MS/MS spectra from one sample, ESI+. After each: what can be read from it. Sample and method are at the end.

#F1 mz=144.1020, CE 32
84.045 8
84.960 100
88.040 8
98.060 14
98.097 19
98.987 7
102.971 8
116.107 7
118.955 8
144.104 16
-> Ion formula C7H14NO2+; adduct and structure open. Much of the strong signal is not assigned to this ion. RT = 794 s

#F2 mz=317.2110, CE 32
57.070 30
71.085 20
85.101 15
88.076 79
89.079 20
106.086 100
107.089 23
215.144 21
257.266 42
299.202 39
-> Small ions: 106.086 C4H12NO2+, 88.076 C4H10NO+, 85.101 C6H13+, 71.085 C5H11+, 57.070 C4H9+. The spectrum may be mixed. RT = 795 s

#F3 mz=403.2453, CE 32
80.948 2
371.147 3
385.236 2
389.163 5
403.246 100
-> Tentative composition C22H36NaO5+. RT = 795 s

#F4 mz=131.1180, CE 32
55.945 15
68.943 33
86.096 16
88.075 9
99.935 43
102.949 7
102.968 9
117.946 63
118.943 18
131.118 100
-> Reads as inorganic or metal-containing ion. Confidence 0.80. The spectrum may be mixed. RT = 794 s

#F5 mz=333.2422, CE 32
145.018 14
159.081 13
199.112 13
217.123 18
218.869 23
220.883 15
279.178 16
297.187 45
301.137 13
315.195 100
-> Ion formula C21H33O3+; adduct and structure open. This scan alone may not settle the call. Much of the strong signal is not assigned to this ion. The spectrum may be mixed. RT = 794 s

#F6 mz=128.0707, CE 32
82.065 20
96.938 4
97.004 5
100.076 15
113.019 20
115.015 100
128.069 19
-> Tentative composition C6H10NO2+. This spectrum alone may not be enough to confirm it. Much of the strong signal is not assigned to this ion. RT = 795 s

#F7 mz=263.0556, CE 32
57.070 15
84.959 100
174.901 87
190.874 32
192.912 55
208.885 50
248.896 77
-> Reads as inorganic or metal-containing ion. Confidence 0.80. The spectrum may be mixed. RT = 794 s

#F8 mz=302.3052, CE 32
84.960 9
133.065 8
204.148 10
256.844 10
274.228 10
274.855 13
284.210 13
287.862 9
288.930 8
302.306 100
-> Tentative composition C18H40NO2+. The spectrum may be mixed. RT = 795 s

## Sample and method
Organism: Homo sapiens
Acquired on: Thermo Q Exactive HF-X Orbitrap
Clinical group: normal semen quality
Material: seminal plasma
Birth outcome: Not-live birth
Sample metadata: seminal quality: NSQ; chromatography: Reversed phase; Acquity UPLC HSS T3 C18 (100 x 2.1mm, 1.8um)
Title: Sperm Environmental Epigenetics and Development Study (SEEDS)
